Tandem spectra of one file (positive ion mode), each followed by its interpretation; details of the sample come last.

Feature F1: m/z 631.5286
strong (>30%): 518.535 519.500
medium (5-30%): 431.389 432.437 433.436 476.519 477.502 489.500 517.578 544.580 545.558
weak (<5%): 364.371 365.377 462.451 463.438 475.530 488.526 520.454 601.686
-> Likely inorganic or metal-containing ion. A better scan would help confirm this. Estimated probability 0.73. RT = 37.3 min

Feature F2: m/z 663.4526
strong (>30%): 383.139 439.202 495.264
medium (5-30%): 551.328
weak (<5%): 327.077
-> Peaks explained: 495.264 C30H40O4P+, 439.202 C26H32O4P+. [M+H]+ of C42H63O4P; probably Tris(2,4-di-tert-butylphenyl)phosphate, CC(C)(C)c1ccc(OP(=O)(Oc2ccc(C(C)(C)C)cc2C(C)(C)C)Oc2ccc(C(C)(C)C)cc2C(C)(C)C)c(C(C)(C)C)c1 or a near isomer. Estimated probability 0.83. RT = 37.3 min.
Chance of each structure for C42H63O4P [M+H]+: 43% Tris(2,4-di-tert-butylphenyl)phosphate, CC(C)(C)c1ccc(OP(=O)(Oc2ccc(C(C)(C)C)cc2C(C)(C)C)Oc2ccc(C(C)(C)C)cc2C(C)(C)C)c(C(C)(C)C)c1 | 3% tris(3,5-ditert-butylphenyl) phosphate, CC(C)(C)c1cc(OP(=O)(Oc2cc(C(C)(C)C)cc(C(C)(C)C)c2)Oc2cc(C(C)(C)C)cc(C(C)(C)C)c2)cc(C(C)(C)C)c1 | 54% none of these

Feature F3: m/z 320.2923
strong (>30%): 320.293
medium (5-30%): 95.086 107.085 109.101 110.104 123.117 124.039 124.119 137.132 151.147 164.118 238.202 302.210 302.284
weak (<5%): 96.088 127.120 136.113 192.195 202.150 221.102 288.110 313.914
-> Losses from the precursor: H2O to 302.284. Fragments with one fitting formula: 123.117 C9H15+, 109.101 C8H13+, 107.085 C8H11+, 95.086 C7H11+. RT = 37.4 min

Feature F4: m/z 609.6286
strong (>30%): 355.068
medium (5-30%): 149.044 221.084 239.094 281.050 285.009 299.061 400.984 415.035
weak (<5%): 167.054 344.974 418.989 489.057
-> Likely siloxane background ion. Estimated probability 0.95. RT = 37.5 min

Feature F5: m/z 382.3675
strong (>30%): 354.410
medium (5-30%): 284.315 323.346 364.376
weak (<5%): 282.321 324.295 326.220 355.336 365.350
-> Tentative composition C24H48NO2+. Some main peaks are unassigned, so the spectrum may be mixed. RT = 37.6 min

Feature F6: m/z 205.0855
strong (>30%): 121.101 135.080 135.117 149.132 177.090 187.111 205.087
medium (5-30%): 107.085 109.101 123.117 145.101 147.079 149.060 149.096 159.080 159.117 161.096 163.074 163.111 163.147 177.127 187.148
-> Losses from the precursor: CO to 177.090, C2H2O to 163.074, CO2 to 161.096, CH2O2 to 159.080. Assigned ions: 135.080 C9H11O+, 121.101 C9H13+. Composition C12H13O3+; not identified further. RT = 37.9 min

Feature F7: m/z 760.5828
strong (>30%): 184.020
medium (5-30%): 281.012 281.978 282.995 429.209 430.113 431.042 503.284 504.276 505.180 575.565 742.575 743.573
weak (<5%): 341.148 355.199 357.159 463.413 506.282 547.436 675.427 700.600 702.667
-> Losses from the precursor: H2O to 742.575. Tentative composition C42H83NO8P+. RT = 38.0 min

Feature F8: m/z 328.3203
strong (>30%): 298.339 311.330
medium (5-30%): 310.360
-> Composition C20H42NO2+; not identified further. Some main peaks are unassigned, so the spectrum may be mixed. RT = 38.1 min

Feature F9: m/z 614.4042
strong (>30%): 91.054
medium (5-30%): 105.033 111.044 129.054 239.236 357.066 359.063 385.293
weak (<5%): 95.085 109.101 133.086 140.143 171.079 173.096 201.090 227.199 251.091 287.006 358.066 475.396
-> Fragments: 385.293 C22H41O5+, 239.236 C16H31O+, 129.054 C6H9O3+, 111.044 C6H7O2+, 105.033 C7H5O+, 91.054 C7H7+. C36H56NO7+; most likely C36H52O7 as [M+NH4]+. No structure assigned. Estimated probability 0.85. RT = 38.1 min.
Chance of each structure for C36H52O7 [M+NH4]+: 18% CCCCCCCCCCCCCCCC(=O)OCC(O)C1OC(c2ccccc2)OC2COC(c3ccccc3)OC21 | 10% CC(C)CCCCCCCCCCCCC(=O)OCC(O)C1OC(c2ccccc2)OC2COC(c3ccccc3)OC21 | 72% none of these

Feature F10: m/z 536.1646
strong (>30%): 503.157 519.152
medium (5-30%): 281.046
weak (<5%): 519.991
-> Likely siloxane background ion. A better scan would help confirm this. Estimated probability 0.93. RT = 38.2 min

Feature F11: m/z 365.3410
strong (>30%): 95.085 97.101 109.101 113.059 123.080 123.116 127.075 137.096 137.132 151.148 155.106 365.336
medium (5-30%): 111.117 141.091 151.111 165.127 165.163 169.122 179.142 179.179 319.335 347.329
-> Losses from the precursor: H2O to 347.329, CH2O2 to 319.335. Ranked ion formulas (unconfirmed): C24H45O2+ 0.90. Assuming C24H45O2+: peaks explained: 151.148 C11H19+, 137.132 C10H17+, 123.116 C9H15+, 113.059 C6H9O2+, 109.101 C8H13+, 95.085 C7H11+. RT = 38.2 min

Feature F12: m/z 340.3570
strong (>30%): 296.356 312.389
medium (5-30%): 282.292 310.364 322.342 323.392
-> Composition C22H46NO+; not identified further. A better scan would help confirm this. RT = 38.4 min

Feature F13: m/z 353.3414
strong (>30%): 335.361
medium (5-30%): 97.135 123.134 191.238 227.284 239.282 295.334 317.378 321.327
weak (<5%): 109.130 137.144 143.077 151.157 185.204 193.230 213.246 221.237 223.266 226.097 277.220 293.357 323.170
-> Composition C23H45O2+; not identified further. A better scan would help confirm this. Some main peaks are unassigned, so the spectrum may be mixed. RT = 38.4 min

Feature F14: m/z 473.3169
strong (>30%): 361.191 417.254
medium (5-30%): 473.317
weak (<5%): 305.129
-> Losses from the precursor: C4H8 to 417.254. Main product ions: 417.254 C25H38O3P+, 361.191 C21H30O3P+. C29H46O3P+; most likely C29H45O3P as [M+H]+. No structure assigned. Likely class: Benzene and substituted derivatives. Estimated probability 0.70. RT = 38.4 min.
Chance of each structure for C29H45O3P [M+H]+: 30% CC(C)(C)c1ccc(OP(C)(=O)Oc2ccc(C(C)(C)C)cc2C(C)(C)C)c(C(C)(C)C)c1 | 11% bis(2,4-ditert-butylphenyl) methyl phosphite, COP(Oc1ccc(C(C)(C)C)cc1C(C)(C)C)Oc1ccc(C(C)(C)C)cc1C(C)(C)C | 4% Cc1cc(C(C)(C)C)c(OP(O)Oc2ccc(C(C)(C)C)cc2C(C)(C)C)c(C(C)(C)C)c1 | 3% Cc1cc(C(C)(C)C)cc(C(C)(C)C)c1OP(O)Oc1ccc(C(C)(C)C)cc1C(C)(C)C | 52% none of these

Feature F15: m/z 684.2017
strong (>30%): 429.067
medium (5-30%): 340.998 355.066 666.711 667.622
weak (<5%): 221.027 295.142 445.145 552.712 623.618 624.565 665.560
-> Likely siloxane background ion. A better scan would help confirm this. Estimated probability 0.93. RT = 38.4 min

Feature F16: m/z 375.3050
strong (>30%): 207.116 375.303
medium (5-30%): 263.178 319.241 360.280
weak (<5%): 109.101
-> Fragments: 263.178 C20H23+, 207.116 C16H15+. Tentative composition C28H39+. Estimated probability 0.75. RT = 38.6 min

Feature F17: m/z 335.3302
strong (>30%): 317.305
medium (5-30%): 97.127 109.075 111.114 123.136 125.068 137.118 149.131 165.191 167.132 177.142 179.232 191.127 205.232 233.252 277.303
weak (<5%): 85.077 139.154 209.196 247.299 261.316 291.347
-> Composition C23H43O+; not identified further. A better scan would help confirm this. Some main peaks are unassigned, so the spectrum may be mixed. RT = 38.6 min

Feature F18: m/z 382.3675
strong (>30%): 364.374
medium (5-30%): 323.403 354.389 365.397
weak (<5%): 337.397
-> Tentative composition C24H48NO2+. A better scan would help confirm this. Some main peaks are unassigned, so the spectrum may be mixed. RT = 38.7 min

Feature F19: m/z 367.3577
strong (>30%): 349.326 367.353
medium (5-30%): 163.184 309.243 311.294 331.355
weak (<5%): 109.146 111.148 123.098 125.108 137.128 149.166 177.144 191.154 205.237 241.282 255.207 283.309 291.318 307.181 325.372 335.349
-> Losses from the precursor: C4H8 to 311.294. Composition C24H47O2+; not identified further. A better scan would help confirm this. RT = 38.7 min

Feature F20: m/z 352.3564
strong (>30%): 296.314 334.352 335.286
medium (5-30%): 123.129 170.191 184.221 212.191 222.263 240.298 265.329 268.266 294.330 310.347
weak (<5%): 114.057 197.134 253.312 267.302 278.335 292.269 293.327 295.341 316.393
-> Losses from the precursor: C2H2O to 310.347. Fragments with one fitting formula: 170.191 C11H24N+. RT = 38.8 min

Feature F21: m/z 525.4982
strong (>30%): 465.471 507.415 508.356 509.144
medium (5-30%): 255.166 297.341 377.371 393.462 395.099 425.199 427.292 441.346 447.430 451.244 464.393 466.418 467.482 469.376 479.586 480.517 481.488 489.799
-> Tentative composition C32H65N2O3+. A better scan would help confirm this. RT = 38.8 min

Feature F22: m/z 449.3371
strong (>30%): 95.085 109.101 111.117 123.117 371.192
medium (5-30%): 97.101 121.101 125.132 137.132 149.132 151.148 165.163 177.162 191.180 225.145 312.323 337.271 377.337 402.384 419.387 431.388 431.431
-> Fragments with one fitting formula: 165.163 C12H21+, 151.148 C11H19+, 137.132 C10H17+, 123.117 C9H15+, 111.117 C8H15+, 109.101 C8H13+, 97.101 C7H13+, 95.085 C7H11+. RT = 38.9 min

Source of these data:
Organism or sample type: Homo sapiens
Mass spectrometer: LTQ Orbitrap Velos
Study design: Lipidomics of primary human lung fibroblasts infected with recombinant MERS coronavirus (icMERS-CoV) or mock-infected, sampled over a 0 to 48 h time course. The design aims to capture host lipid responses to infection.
Time: 24 h
Treatment: icMERS-CoV infection
Material: primary lung fibroblasts
Method: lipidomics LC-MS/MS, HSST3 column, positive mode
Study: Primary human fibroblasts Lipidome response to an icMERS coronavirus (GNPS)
